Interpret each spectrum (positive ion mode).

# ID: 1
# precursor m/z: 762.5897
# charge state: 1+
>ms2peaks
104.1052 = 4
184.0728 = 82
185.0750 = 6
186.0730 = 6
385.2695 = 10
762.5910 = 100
Probably PC 34:1, C42H82NO8P, as [M+H]+. What was isolated is the M+2 isotope of that ion. Eluted at 5.7 min.

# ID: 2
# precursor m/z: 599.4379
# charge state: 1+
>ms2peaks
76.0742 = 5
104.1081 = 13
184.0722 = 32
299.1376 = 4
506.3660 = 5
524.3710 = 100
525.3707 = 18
Best ion formula, uncertain: C29H64N2O8P+. Eluted at 5.7 min.
Candidates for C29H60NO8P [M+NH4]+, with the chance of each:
  CCCCCCCCCCCCCCCCOCC(COP(=O)([O-])OCC[N+](C)(C)C)OCCCCC(=O)O: 0.13
  CCCCCCCCCCCCCCCCC(O)C(COP(=O)([O-])OCC[N+](C)(C)C)OCCCCC(=O)O: 0.05
  none of these: 0.82
Annotated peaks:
  184.0722: C5H15NO4P+
  524.3710: C26H55NO7P+ loss of C3H9NO

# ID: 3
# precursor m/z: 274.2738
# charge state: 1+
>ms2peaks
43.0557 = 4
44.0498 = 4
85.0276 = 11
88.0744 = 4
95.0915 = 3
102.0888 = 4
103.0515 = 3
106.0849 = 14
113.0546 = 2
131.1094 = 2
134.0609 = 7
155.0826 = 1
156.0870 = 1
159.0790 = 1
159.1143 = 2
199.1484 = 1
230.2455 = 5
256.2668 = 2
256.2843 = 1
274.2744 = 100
Ion formula C16H36NO2+; adduct and structure open. Eluted at 5.3 min.

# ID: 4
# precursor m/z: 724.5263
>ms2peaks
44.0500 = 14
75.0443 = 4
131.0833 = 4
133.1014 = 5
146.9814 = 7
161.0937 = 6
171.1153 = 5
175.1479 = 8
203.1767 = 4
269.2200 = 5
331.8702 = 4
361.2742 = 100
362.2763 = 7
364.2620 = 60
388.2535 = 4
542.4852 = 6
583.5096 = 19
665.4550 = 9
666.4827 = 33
Tentatively the lipid PE O-36:5 (C41H74NO7P, [M+H]+). Eluted at 5.5 min.
Annotated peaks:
  44.0500: C2H6N+
  75.0443: C3H7O2+
  133.1014: C10H13+
  175.1479: C13H19+
  361.2742: C23H37O3+
  583.5096: C39H67O3+ loss of C2H8NO4P
  665.4550: C38H66O7P+ loss of C3H9N
  666.4827: C38H69NO6P+ loss of C3H6O

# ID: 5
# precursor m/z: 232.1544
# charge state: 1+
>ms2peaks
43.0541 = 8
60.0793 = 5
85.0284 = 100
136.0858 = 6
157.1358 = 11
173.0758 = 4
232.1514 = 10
Best ion formula, uncertain: C11H22NO4+. The call may need more than this one scan. Eluted at 6.0 min.
Annotated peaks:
  43.0541: C3H7+ loss of C8H15NO4
  85.0284: C4H5O2+ loss of C7H17NO2
  232.1514: C11H22NO4+ precursor

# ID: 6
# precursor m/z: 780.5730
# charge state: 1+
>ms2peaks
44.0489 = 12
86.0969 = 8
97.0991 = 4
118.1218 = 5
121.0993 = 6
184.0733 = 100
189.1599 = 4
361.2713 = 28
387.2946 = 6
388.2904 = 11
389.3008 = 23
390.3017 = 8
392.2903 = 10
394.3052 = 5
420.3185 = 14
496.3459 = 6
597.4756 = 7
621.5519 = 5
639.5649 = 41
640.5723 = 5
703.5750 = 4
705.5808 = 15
By mass alone: 86.0969 C5H12N+, 44.0489 C2H6N+. Eluted at 6.0 min.

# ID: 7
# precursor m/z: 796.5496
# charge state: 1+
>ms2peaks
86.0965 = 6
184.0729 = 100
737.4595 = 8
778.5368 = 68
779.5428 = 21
Probably PC 36:5;O, C44H78NO9P, as [M+H]+. Eluted at 5.2 min.
Annotated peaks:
  86.0965: C5H12N+
  184.0729: C5H15NO4P+
  778.5368: C44H77NO8P+ loss of H2O

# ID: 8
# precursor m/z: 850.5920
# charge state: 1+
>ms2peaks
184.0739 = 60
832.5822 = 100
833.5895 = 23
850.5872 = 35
Probably PC 40:6;O, C48H84NO9P, as [M+H]+. Eluted at 5.0 min.
Annotated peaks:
  184.0739: C5H15NO4P+
  832.5822: C48H83NO8P+ loss of H2O
  833.5895: C48H84NO8P+•
  850.5872: C48H85NO9P+ precursor

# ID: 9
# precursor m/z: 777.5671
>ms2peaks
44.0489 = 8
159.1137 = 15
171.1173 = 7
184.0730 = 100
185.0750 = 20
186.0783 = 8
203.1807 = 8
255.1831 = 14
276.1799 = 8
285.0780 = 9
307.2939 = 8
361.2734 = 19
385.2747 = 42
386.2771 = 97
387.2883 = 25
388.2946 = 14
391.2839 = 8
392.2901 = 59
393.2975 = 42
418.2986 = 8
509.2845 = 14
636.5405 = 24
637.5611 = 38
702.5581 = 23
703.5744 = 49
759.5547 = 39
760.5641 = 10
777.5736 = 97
Neutral losses: H2O to 759.5547. By mass alone: 171.1173 C13H15+, 44.0489 C2H6N+. Eluted at 5.8 min.

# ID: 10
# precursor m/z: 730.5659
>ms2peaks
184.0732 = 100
Best ion formula, uncertain: C41H79NO7P+. Eluted at 4.9 min.

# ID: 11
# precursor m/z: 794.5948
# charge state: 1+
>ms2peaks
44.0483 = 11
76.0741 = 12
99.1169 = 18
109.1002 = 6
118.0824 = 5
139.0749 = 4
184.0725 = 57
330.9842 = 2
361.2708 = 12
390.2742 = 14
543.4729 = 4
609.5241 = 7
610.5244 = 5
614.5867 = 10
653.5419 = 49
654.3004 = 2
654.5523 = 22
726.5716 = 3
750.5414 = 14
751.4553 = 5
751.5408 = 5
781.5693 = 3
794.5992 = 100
By mass alone: 109.1002 C8H13+, 99.1169 C7H15+. Eluted at 6.0 min.

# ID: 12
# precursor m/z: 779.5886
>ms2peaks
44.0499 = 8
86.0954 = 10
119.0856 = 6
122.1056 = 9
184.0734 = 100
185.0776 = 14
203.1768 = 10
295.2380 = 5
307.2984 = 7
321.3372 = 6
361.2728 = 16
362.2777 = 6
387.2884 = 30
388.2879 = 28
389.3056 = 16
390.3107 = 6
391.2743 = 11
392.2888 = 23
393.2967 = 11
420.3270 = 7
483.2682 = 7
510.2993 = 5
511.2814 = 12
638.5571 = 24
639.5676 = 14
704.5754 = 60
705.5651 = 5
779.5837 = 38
By mass alone: 119.0856 C9H11+, 44.0499 C2H6N+. Eluted at 6.0 min.

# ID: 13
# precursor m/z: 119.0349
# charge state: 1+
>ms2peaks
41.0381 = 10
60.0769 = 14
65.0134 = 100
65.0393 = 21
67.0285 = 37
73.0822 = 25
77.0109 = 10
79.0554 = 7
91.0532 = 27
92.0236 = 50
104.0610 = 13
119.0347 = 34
Ion C5H3N4+, likely [M+H]+ of C5H2N4; structure open. A better scan would help confirm this. Eluted at 5.6 min.
Candidates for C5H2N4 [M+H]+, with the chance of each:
  2,2-dicyanoethylidenecyanamide, N#CN=CC(C#N)C#N: 0.32
  1H-imidazole-4,5-dicarbonitrile, N#Cc1nc[nH]c1C#N: 0.05
  N#CC(=N)C(=C=N)C#N (in silico): 0.03
  none of these: 0.60
Annotated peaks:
  65.0134: C3HN2+ loss of C2H2N2
  92.0236: C4H2N3+ loss of HCN
  119.0347: C5H3N4+ precursor

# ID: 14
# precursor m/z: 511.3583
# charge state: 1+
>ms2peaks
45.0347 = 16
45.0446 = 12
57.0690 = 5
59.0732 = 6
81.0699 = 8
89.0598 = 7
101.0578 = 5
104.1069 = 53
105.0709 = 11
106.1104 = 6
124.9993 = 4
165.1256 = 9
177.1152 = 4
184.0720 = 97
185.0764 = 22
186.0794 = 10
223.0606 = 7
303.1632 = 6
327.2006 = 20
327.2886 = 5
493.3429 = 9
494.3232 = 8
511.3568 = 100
By mass alone: 104.1069 C5H14NO+, 89.0598 C4H9O2+, 81.0699 C6H9+, 57.0690 C4H9+. Eluted at 5.3 min.

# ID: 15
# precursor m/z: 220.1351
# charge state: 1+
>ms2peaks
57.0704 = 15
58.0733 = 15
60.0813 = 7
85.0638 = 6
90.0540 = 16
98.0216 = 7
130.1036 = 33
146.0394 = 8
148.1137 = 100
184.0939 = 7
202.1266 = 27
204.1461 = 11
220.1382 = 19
By mass alone: 90.0540 C3H8NO2+, 60.0813 C3H10N+, 57.0704 C4H9+. Eluted at 5.0 min.

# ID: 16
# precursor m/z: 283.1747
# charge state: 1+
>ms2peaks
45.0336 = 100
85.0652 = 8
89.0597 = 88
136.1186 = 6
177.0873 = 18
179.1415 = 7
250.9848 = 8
Tentatively Hexaethylene glycol, OCCOCCOCCOCCOCCOCCO (C12H26O7, [M+H]+). The call may need more than this one scan. Eluted at 5.2 min.
Candidates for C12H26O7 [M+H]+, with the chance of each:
  Hexaethylene glycol, OCCOCCOCCOCCOCCOCCO: 0.64
  none of these: 0.36
Annotated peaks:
  45.0336: C2H5O+
  85.0652: C5H9O+ loss of C7H18O6
  89.0597: C4H9O2+ loss of C8H18O5

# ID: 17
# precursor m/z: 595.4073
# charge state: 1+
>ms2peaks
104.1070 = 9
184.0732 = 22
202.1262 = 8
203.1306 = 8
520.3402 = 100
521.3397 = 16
Probably PC 21:1, C29H56NO8P, as [M+NH4]+. Eluted at 5.6 min.
Annotated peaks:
  104.1070: C5H14NO+
  184.0732: C5H15NO4P+
  520.3402: C26H51NO7P+ loss of C3H9NO

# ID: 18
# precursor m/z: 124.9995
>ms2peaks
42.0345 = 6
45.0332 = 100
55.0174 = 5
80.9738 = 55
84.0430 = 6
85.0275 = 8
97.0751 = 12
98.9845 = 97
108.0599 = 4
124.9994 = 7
Ion C2H6O4P+, likely [M+H]+ of C2H5O4P; structure open. Eluted at 6.0 min.
Candidates, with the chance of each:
  O=P1(O)OCCO1 as [M+H]+: 0.39
  2-Hydroxyethyl phosphate, O=P(O)(O)OCCO as [M+H-H2O]+: 0.08
  none of these: 0.53
Annotated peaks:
  45.0332: C2H5O+ loss of HPO3
  80.9738: H2O3P+ loss of C2H4O
  98.9845: H4O4P+ loss of C2H2
  124.9994: C2H6O4P+ precursor

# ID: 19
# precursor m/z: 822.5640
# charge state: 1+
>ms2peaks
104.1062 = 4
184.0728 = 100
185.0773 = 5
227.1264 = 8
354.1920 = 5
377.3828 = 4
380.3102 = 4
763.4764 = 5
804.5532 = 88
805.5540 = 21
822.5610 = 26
Probably PC 38:6;O, C46H80NO9P, as [M+H]+. Eluted at 5.5 min.
Annotated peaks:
  104.1062: C5H14NO+
  184.0728: C5H15NO4P+
  227.1264: C12H19O4+
  354.1920: C18H28NO6+
  804.5532: C46H79NO8P+ loss of H2O
  822.5610: C46H81NO9P+ precursor

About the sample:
Species: Homo sapiens
MS platform: 6545 Q-TOF LC/MS
Dose: 10 uL injection
Project: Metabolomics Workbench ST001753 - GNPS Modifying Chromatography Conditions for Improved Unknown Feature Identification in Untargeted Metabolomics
